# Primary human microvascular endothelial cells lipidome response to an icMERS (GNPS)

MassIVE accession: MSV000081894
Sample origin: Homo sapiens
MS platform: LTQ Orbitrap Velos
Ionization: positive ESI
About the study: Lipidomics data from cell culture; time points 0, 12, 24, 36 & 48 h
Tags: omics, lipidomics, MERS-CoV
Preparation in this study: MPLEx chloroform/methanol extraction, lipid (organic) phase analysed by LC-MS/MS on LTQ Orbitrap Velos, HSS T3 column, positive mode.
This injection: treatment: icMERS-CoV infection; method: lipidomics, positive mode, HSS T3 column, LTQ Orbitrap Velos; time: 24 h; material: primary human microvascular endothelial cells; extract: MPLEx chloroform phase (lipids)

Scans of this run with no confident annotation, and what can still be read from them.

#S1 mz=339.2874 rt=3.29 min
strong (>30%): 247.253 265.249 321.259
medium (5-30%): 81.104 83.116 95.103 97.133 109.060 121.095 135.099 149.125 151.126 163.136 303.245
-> Composition C21H39O3+; not identified further. This scan alone may not settle the call.

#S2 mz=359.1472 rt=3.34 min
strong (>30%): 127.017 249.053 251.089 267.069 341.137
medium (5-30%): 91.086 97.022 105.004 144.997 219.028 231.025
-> Best ion formula, uncertain: C20H23O6+.

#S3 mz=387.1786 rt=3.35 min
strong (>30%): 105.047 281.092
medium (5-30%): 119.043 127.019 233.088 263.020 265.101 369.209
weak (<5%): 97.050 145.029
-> Best ion formula, uncertain: C22H27O6+. This scan alone may not settle the call. Much of the strong signal is not assigned to this ion.

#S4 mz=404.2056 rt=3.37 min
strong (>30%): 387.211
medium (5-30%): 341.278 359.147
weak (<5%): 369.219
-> Best ion formula, uncertain: C22H30NO6+. This scan alone may not settle the call. Much of the strong signal is not assigned to this ion.

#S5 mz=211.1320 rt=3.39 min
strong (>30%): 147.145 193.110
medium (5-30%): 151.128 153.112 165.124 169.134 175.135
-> Composition C12H19O3+; not identified further. This scan alone may not settle the call. Much of the strong signal is not assigned to this ion.

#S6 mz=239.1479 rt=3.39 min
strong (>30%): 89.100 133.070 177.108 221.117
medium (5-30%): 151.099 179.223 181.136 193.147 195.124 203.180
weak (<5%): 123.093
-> Composition C10H23O6+; not identified further. This scan alone may not settle the call. Much of the strong signal is not assigned to this ion.

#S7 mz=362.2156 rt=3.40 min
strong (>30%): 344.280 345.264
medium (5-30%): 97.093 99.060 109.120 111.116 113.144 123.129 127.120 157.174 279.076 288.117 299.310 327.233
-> Best ion formula, uncertain: C17H32NO7+. This scan alone may not settle the call. Much of the strong signal is not assigned to this ion.

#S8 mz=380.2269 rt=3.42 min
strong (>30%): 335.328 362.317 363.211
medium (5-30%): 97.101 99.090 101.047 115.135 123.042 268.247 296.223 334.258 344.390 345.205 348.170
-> Best ion formula, uncertain: C17H34NO8+. Another ion of the same compound would help confirm this. Much of the strong signal is not assigned to this ion.

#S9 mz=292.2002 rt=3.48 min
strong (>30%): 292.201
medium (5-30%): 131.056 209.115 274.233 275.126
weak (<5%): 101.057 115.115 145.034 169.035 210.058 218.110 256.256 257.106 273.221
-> Composition C16H26N3O2+; not identified further. This scan alone may not settle the call.

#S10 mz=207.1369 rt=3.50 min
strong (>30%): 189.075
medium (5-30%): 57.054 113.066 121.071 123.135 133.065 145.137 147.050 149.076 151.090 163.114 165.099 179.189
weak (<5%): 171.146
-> Composition C13H19O2+; not identified further. This scan alone may not settle the call. Much of the strong signal is not assigned to this ion.

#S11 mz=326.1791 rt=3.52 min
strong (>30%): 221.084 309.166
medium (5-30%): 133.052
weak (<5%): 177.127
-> Composition C13H28NO8+; not identified further. This scan alone may not settle the call. Much of the strong signal is not assigned to this ion.

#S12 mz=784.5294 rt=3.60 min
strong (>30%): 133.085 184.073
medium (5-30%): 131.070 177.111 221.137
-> Low-mass fragments fit 133.085 C6H13O3+, 131.070 C6H11O3+.

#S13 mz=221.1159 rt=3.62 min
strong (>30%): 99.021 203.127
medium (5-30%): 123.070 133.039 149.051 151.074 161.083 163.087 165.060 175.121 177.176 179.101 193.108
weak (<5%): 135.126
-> Composition C13H17O3+; not identified further. This scan alone may not settle the call. Much of the strong signal is not assigned to this ion.

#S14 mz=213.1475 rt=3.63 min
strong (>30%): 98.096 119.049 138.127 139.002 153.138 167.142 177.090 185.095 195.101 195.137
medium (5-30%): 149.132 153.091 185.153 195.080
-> Best ion formula, uncertain: C12H21O3+. This scan alone may not settle the call.

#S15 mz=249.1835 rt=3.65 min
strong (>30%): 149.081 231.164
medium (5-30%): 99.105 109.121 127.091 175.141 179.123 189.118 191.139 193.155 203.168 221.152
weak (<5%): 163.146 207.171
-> Composition C16H25O2+; not identified further. This scan alone may not settle the call. Much of the strong signal is not assigned to this ion.

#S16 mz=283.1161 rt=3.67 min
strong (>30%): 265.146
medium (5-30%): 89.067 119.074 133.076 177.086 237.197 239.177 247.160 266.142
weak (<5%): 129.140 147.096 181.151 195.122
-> Best ion formula, uncertain: C14H19O6+. This scan alone may not settle the call. Much of the strong signal is not assigned to this ion.

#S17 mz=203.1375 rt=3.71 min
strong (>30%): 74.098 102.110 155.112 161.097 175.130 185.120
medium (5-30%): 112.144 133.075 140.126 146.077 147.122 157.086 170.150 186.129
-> Unassigned.

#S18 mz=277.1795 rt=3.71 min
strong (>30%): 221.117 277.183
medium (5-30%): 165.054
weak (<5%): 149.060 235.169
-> Formula candidates: C17H25O3+ (score 0.76, explains 88%). Under C17H25O3+: main product ions: 235.169 C15H23O2+, 221.117 C13H17O3+, 165.054 C9H9O3+, 149.060 C9H9O2+. Losses from the precursor: C4H8 to 221.117.

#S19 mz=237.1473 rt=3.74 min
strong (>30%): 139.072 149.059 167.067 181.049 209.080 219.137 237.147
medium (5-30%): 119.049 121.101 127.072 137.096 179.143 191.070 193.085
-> Ion C14H21O3+, likely [M+H]+ of C14H20O3; structure open.
Peak assignments: 237.147: C14H21O3+ (precursor); 219.137: C14H19O2+ (loss of H2O); 193.085: C11H13O3+ (loss of C3H8); 179.143: C12H19O+ (loss of C2H2O2); 149.059: C9H9O2+ (loss of C5H12O); 137.096: C9H13O+; 121.101: C9H13+; 119.049: C8H7O+

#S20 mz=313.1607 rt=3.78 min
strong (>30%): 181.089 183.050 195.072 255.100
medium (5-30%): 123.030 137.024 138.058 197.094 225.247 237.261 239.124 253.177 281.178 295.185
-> Best ion formula, uncertain: C14H26NaO6+. This scan alone may not settle the call. Much of the strong signal is not assigned to this ion.

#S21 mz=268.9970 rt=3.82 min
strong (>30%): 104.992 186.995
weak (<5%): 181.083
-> Reads as salt cluster ion (C6H9O6Na4+). This scan alone may not settle the call.

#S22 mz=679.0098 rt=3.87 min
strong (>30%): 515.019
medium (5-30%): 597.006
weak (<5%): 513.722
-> Reads as inorganic or metal-containing ion. This scan alone may not settle the call.

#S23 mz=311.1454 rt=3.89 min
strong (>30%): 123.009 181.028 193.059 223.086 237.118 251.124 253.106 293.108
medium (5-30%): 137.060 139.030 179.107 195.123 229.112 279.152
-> Losses from the precursor: C2H4O2 to 251.124.

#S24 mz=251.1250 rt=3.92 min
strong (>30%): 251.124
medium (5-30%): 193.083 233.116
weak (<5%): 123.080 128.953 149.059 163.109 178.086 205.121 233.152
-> Ion C12H20NaO4+, likely [M+Na]+ of C12H20O4; structure open.
Peak assignments: 251.124: C12H20NaO4+ (precursor); 193.083: C9H14NaO3+ (loss of C3H6O); 163.109: C9H16NaO+ (loss of C3H4O3); 149.059: C9H9O2+; 123.080: C8H11O+

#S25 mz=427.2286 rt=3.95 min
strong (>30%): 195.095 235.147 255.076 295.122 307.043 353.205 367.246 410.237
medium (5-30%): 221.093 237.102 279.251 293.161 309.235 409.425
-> Composition C20H36NaO8+; not identified further. This scan alone may not settle the call. Much of the strong signal is not assigned to this ion.

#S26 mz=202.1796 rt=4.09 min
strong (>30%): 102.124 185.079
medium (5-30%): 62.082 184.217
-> Best ion formula, uncertain: C11H24NO2+. Much of the strong signal is not assigned to this ion.

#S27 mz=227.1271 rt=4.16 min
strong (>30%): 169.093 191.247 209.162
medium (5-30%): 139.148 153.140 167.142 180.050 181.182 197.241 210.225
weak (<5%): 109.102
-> Composition C12H19O4+; not identified further. This scan alone may not settle the call. Much of the strong signal is not assigned to this ion.

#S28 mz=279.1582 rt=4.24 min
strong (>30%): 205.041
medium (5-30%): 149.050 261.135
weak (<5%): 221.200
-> Best ion formula, uncertain: C16H23O4+. This scan alone may not settle the call. Much of the strong signal is not assigned to this ion.

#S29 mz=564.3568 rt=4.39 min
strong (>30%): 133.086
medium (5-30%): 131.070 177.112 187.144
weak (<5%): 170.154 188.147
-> [M+NH4]+ of C24H50O13; best candidate, uncertain: dodecaethylene glycol, OCCOCCOCCOCCOCCOCCOCCOCCOCCOCCOCCOCCO.
Chance of each structure for C24H50O13 [M+NH4]+: dodecaethylene glycol, OCCOCCOCCOCCOCCOCCOCCOCCOCCOCCOCCOCCO: 0.64; none of these: 0.36
Peak assignments: 177.112: C8H17O4+; 170.154: C10H20NO+; 133.086: C6H13O3+; 131.070: C6H11O3+
